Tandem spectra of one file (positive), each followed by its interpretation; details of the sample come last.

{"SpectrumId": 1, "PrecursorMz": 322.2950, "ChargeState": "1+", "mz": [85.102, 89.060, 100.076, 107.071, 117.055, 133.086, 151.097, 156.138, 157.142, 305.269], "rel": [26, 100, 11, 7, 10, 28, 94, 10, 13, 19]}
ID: [M+NH4]+ of C17H36O4; a weak lead is 2-[2-(2-undecoxyethoxy)ethoxy]ethanol, CCCCCCCCCCCOCCOCCOCCO or something close to it. Likely class: Organooxygen compounds. It comes off at 10.6 min.
Candidates for C17H36O4 [M+NH4]+, with the chance of each: 2-[2-(2-undecoxyethoxy)ethoxy]ethanol, CCCCCCCCCCCOCCOCCOCCO, p=0.68; 2-[2-[2-(9-methyldecoxy)ethoxy]ethoxy]ethanol, CC(C)CCCCCCCCOCCOCCOCCO, p=0.07; something else, p=0.25

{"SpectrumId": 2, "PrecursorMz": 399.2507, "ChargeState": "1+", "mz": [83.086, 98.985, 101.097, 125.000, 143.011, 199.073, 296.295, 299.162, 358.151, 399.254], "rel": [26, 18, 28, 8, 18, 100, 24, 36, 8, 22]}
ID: Likely Tri(butoxyethyl)phosphate, CCCCOCCOP(=O)(OCCOCCCC)OCCOCCCC (C18H39O7P, [M+H]+). Likely class: Organic phosphoric acids and derivatives. It comes off at 10.5 min.
Candidates for C18H39O7P [M+H]+, with the chance of each: Tri(butoxyethyl)phosphate, CCCCOCCOP(=O)(OCCOCCCC)OCCOCCCC, p=0.88; something else, p=0.12

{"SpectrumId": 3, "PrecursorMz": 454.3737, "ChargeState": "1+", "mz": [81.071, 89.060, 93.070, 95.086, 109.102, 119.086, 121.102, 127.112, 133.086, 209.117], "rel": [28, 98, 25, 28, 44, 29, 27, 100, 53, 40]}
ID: [M+NH4]+ of C23H48O7; a weak lead is CCCCCCCCCCCOCCOCCOCCOCCOCCOCCO or something close to it. Likely class: Organooxygen compounds. A better scan would help confirm this. It comes off at 10.7 min.
Candidates for C23H48O7 [M+NH4]+, with the chance of each: CCCCCCCCCCCOCCOCCOCCOCCOCCOCCO, p=0.59; something else, p=0.41

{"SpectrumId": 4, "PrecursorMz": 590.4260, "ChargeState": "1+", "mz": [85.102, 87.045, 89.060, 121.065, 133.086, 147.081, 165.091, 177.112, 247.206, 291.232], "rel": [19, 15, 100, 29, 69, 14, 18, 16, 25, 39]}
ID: [M+NH4]+ of C31H56O9; a weak lead is CCCCCCCCCc1ccc(OCCOCCOCCOCCOCCOCCOCCOCCO)cc1 or something close to it. Likely class: Phenol ethers. It comes off at 10.7 min.
Candidates for C31H56O9 [M+NH4]+, with the chance of each: CCCCCCCCCc1ccc(OCCOCCOCCOCCOCCOCCOCCOCCO)cc1, p=0.30; CCCCCCC(C)(C)c1ccc(OCCOCCOCCOCCOCCOCCOCCOCCO)cc1, p=0.20; something else, p=0.50

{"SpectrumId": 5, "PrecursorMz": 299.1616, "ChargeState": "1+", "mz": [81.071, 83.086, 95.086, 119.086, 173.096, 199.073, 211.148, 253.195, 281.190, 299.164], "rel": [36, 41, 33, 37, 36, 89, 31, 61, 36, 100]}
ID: Likely Bis(2-butoxyethyl) hydrogen phosphate, CCCCOCCOP(=O)(O)OCCOCCCC or a close isomer (C12H27O6P, [M+H]+). Likely class: Organic phosphoric acids and derivatives. It comes off at 10.4 min.
Candidates for C12H27O6P [M+H]+, with the chance of each: Bis(2-butoxyethyl) hydrogen phosphate, CCCCOCCOP(=O)(O)OCCOCCCC, p=0.29; something else, p=0.71

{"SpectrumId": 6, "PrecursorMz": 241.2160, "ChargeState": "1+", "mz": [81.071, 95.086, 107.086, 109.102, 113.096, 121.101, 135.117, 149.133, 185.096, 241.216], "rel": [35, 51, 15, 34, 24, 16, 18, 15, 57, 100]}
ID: Ion C15H29O2+, likely [M+H]+ of C15H28O2; structure open. It comes off at 10.4 min.

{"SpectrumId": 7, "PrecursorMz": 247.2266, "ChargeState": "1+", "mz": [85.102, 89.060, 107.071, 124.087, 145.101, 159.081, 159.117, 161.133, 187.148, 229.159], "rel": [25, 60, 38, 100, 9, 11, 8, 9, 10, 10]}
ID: Ion C14H31O3+, likely [M+H]+ of C14H30O3; structure open. It comes off at 10.4 min.

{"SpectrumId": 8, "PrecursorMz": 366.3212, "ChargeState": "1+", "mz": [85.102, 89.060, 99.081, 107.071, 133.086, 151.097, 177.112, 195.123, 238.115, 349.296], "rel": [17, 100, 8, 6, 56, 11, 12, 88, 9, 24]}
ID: [M+NH4]+ of C19H40O5; a weak lead is 2-[2-[2-(2-undecoxyethoxy)ethoxy]ethoxy]ethanol, CCCCCCCCCCCOCCOCCOCCOCCO or something close to it. Likely class: Organooxygen compounds. It comes off at 10.6 min.
Candidates for C19H40O5 [M+NH4]+, with the chance of each: 2-[2-[2-(2-undecoxyethoxy)ethoxy]ethoxy]ethanol, CCCCCCCCCCCOCCOCCOCCOCCO, p=0.27; something else, p=0.73

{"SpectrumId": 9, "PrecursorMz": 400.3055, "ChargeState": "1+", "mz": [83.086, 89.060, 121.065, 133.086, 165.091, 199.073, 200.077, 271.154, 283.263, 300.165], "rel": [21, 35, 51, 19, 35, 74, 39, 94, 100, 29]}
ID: [M+NH4]+ of C22H38O5; a weak lead is Triton X-45(n=4), CC(C)(C)CC(C)(C)c1ccc(OCCOCCOCCOCCO)cc1 or something close to it. It comes off at 10.4 min.
Candidates for C22H38O5 [M+NH4]+, with the chance of each: Triton X-45(n=4), CC(C)(C)CC(C)(C)c1ccc(OCCOCCOCCOCCO)cc1, p=0.33; something else, p=0.67

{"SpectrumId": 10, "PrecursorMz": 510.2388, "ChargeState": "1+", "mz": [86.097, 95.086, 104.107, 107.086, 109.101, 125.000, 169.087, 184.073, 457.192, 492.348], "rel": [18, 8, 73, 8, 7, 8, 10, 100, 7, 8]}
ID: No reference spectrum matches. Candidate ion formulas, none certain: C31H32N3O4+ (score 0.23, explains 88%). Small ions: 169.087 C9H13O3+, 107.086 C8H11+, 104.107 C5H14NO+, 95.086 C7H11+, 86.097 C5H12N+. Often a marker: 104.107 (choline); isomers are possible. It comes off at 10.4 min.

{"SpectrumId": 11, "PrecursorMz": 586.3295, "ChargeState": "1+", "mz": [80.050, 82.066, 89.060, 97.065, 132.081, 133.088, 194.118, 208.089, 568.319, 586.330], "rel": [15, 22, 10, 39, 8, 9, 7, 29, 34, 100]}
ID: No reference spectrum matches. No confident formula. Small ions: 132.081 C9H10N+, 97.065 C6H9O+, 89.060 C4H9O2+, 82.066 C5H8N+, 80.050 C5H6N+. Often a marker: 89.060 (polyethylene glycol unit); isomers are possible. It comes off at 10.6 min.

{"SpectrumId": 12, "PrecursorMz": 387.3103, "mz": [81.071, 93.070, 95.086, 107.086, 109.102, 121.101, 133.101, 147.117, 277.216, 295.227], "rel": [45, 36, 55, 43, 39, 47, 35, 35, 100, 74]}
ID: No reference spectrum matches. Candidate ion formulas, none certain: C22H43O5+ (score 0.77, explains 81%). Top candidate: [M+H]+ of C22H42O5. Small ions: 121.101 C9H13+, 109.102 C8H13+, 107.086 C8H11+, 95.086 C7H11+, 81.071 C6H9+. It comes off at 10.5 min.

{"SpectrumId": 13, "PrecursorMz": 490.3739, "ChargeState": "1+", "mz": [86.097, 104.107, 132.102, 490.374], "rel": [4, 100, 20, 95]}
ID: Likely LDGCC 16:0, CCCCCCCCCCCCCCCC(=O)OCC(O)COC(OCC[N+](C)(C)C)C(=O)[O-] or a close isomer (C26H51NO7, [M+H]+). It comes off at 10.3 min.
Candidates for C26H51NO7 [M+H]+, with the chance of each: LDGCC 16:0, CCCCCCCCCCCCCCCC(=O)OCC(O)COC(OCC[N+](C)(C)C)C(=O)[O-], p=0.84; something else, p=0.16

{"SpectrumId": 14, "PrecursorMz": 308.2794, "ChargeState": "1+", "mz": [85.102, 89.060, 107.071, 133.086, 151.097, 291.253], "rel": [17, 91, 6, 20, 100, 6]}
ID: [M+NH4]+ of C16H34O4; a weak lead is 2-[2-(2-decoxyethoxy)ethoxy]ethanol, CCCCCCCCCCOCCOCCOCCO or something close to it. It comes off at 10.3 min.
Candidates for C16H34O4 [M+NH4]+, with the chance of each: 2-[2-(2-decoxyethoxy)ethoxy]ethanol, CCCCCCCCCCOCCOCCOCCO, p=0.56; 2-[2-[2-(8-methylnonoxy)ethoxy]ethoxy]ethanol, CC(C)CCCCCCCOCCOCCOCCO, p=0.11; something else, p=0.33

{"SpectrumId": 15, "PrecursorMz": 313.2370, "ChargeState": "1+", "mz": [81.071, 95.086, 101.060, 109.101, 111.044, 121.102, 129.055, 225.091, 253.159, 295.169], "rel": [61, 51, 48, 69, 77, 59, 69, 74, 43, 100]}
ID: Composition C18H33O4+; not identified further. It comes off at 10.4 min.

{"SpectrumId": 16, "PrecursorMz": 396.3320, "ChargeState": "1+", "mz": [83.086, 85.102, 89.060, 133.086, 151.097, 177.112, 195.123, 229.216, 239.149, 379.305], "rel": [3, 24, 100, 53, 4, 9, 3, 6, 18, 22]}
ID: [M+NH4]+ of C20H42O6; a weak lead is 2-[2-[2-[2-(2-decoxyethoxy)ethoxy]ethoxy]ethoxy]ethanol, CCCCCCCCCCOCCOCCOCCOCCOCCO or something close to it. Likely class: Organooxygen compounds. It comes off at 10.3 min.
Candidates for C20H42O6 [M+NH4]+, with the chance of each: 2-[2-[2-[2-(2-decoxyethoxy)ethoxy]ethoxy]ethoxy]ethanol, CCCCCCCCCCOCCOCCOCCOCCOCCO, p=0.52; CCCCC(C)CCCCOCCOCCOCCOCCOCCO, p=0.06; CCCCCCC(C)CCOCCOCCOCCOCCOCCO, p=0.05; CC(C)CCCCCCCOCCOCCOCCOCCOCCO, p=0.04; CCCCCC(C)CCCOCCOCCOCCOCCOCCO, p=0.04; something else, p=0.29

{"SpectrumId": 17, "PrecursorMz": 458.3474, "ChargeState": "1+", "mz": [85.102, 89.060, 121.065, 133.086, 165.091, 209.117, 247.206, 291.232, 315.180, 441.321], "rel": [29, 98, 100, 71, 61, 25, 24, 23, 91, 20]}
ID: [M+NH4]+ of C25H44O6; a weak lead is CCCCCCCCCc1ccc(OCCOCCOCCOCCOCCO)cc1 or something close to it. It comes off at 10.7 min.
Candidates for C25H44O6 [M+NH4]+, with the chance of each: CCCCCCC(C)(C)c1ccc(OCCOCCOCCOCCOCCO)cc1, p=0.28; CCCCCCCCCc1ccc(OCCOCCOCCOCCOCCO)cc1, p=0.14; something else, p=0.58

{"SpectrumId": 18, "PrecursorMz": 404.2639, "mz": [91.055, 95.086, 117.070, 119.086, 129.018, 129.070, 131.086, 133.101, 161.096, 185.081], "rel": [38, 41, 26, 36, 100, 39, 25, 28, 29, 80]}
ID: Ion C20H38NO7+, likely [M+NH4]+ of C20H34O7; structure open. Likely class: Carboxylic acids and derivatives. A better scan would help confirm this. It comes off at 10.5 min.

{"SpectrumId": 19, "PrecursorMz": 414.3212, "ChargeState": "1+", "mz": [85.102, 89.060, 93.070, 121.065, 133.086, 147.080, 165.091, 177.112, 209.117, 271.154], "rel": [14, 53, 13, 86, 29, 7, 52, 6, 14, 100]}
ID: Ion C23H44NO5+, likely [M+NH4]+ of C23H40O5; structure open. It comes off at 10.6 min.
Candidates for C23H40O5 [M+NH4]+, with the chance of each: CCCCCCC(C)(C)c1ccc(OCCOCCOCCOCCO)cc1, p=0.30; something else, p=0.70

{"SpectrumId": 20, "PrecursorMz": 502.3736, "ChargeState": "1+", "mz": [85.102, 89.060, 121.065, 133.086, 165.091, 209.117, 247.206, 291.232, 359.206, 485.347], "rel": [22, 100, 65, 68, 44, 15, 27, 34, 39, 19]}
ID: [M+NH4]+ of C27H48O7; a weak lead is CCCCCCCCCc1ccc(OCCOCCOCCOCCOCCOCCO)cc1 or something close to it. Likely class: Benzene and substituted derivatives. It comes off at 10.7 min.
Candidates for C27H48O7 [M+NH4]+, with the chance of each: CCCCCCC(C)(C)c1ccc(OCCOCCOCCOCCOCCOCCO)cc1, p=0.21; CCCCCCCCCc1ccc(OCCOCCOCCOCCOCCOCCO)cc1, p=0.14; something else, p=0.65

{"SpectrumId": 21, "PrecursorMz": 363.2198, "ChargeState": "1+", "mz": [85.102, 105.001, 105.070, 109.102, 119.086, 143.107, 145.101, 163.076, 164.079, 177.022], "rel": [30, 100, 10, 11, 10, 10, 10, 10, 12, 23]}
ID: Ion C18H35O5S+, likely [M+H]+ of C18H34O5S; structure open. Likely class: Carboxylic acids and derivatives. A better scan would help confirm this. It comes off at 10.4 min.

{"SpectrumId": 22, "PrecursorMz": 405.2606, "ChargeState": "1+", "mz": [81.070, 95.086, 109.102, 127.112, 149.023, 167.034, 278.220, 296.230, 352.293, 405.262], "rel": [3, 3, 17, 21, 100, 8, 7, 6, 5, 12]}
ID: Ion formula probably C22H38NaO5+. This ion alone may not settle the call. It comes off at 10.4 min.

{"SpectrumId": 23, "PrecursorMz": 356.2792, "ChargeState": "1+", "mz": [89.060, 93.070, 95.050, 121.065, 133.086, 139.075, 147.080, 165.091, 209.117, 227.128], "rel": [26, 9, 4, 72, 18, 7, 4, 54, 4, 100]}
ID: Tentatively CC(C)(C)CC(C)(C)c1ccc(OCCOCCOCCO)cc1 (C20H34O4, [M+NH4]+). Likely class: Benzene and substituted derivatives. It comes off at 10.4 min.
Candidates for C20H34O4 [M+NH4]+, with the chance of each: CC(C)(C)CC(C)(C)c1ccc(OCCOCCOCCO)cc1, p=0.64; CCCCCC(C)(C)c1ccc(OCCOCCOCCO)cc1, p=0.06; something else, p=0.30

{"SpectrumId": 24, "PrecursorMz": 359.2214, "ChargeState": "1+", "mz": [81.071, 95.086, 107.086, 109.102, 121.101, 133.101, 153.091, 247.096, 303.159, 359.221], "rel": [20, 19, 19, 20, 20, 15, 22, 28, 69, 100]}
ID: Ion C22H31O4+, likely [M+H]+ of C22H30O4; structure open. It comes off at 10.6 min.
Candidates for C22H30O4 [M+H]+, with the chance of each: Canrenoic acid, CC12CCC(=O)C=C1C=CC1C2CCC2(C)C1CCC2(O)CCC(=O)O, p=0.16; COc1cc(-c2cc(OC)cc(C(C)(C)C)c2O)c(O)c(C(C)(C)C)c1, p=0.05; something else, p=0.79

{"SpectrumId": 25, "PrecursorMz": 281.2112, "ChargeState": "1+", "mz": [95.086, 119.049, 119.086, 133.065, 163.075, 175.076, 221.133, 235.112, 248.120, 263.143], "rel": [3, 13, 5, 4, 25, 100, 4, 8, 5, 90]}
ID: Ion formula probably C17H29O3+. A better scan would help confirm this. Some main peaks are unassigned, so the spectrum may be mixed. It comes off at 10.3 min.

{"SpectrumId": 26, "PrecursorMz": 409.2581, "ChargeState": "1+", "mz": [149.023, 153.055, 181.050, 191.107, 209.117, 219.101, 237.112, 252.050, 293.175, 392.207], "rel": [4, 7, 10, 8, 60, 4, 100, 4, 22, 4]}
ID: Ion C23H37O6+, likely [M+H]+ of C23H36O6; structure open. It comes off at 10.5 min.

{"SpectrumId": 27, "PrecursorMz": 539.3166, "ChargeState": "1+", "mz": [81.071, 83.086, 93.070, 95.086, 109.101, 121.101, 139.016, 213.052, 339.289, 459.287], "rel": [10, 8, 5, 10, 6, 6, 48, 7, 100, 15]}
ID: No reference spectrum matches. No confident formula. Small ions: 121.101 C9H13+, 109.101 C8H13+, 95.086 C7H11+, 83.086 C6H11+, 81.071 C6H9+. It comes off at 10.4 min.

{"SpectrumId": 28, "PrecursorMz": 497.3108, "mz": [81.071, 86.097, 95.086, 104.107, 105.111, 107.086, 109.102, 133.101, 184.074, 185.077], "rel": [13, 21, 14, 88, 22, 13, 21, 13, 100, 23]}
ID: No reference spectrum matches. No confident formula. Small ions: 109.102 C8H13+, 104.107 C5H14NO+, 95.086 C7H11+, 86.097 C5H12N+, 81.071 C6H9+. Often a marker: 104.107 (choline); isomers are possible. It comes off at 10.3 min.

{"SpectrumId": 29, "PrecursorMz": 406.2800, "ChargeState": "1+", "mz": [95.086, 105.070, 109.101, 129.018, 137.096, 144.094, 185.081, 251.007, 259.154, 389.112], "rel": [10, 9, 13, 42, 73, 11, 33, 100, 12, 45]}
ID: Ion C20H40NO7+, likely [M+NH4]+ of C20H36O7; structure open. It comes off at 10.5 min.
Candidates for C20H36O7 [M+NH4]+, with the chance of each: CCCCCCOC(=O)CC(O)(CC(=O)OCCCC)C(=O)OCCCC (in silico), p=0.12; CCCCCCOC(=O)C(O)(CC(=O)OCCCC)CC(=O)OCCCC, p=0.07; something else, p=0.81

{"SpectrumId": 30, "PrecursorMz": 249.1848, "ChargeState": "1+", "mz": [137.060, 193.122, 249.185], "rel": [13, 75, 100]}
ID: Likely 3',5'-Bis(tert-butyl)-4'-hydroxyacetophenone, CC(=O)c1cc(C(C)(C)C)c(O)c(C(C)(C)C)c1 (C16H24O2, [M+H]+). It comes off at 10.3 min.
Candidates for C16H24O2 [M+H]+, with the chance of each: 3',5'-Bis(tert-butyl)-4'-hydroxyacetophenone, CC(=O)c1cc(C(C)(C)C)c(O)c(C(C)(C)C)c1, p=0.86; 1-(3,5-dibutyl-4-hydroxyphenyl)ethanone, CCCCc1cc(C(C)=O)cc(CCCC)c1O, p=0.04; something else, p=0.10

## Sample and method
Source given for the study: environmental samples
Instrument: Q Exactive
Study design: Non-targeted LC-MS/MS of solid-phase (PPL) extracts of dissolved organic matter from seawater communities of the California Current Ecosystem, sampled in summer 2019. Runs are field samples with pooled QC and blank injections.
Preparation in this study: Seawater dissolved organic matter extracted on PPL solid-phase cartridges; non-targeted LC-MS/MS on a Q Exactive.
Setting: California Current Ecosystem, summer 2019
Extract: PPL solid-phase extraction
Material: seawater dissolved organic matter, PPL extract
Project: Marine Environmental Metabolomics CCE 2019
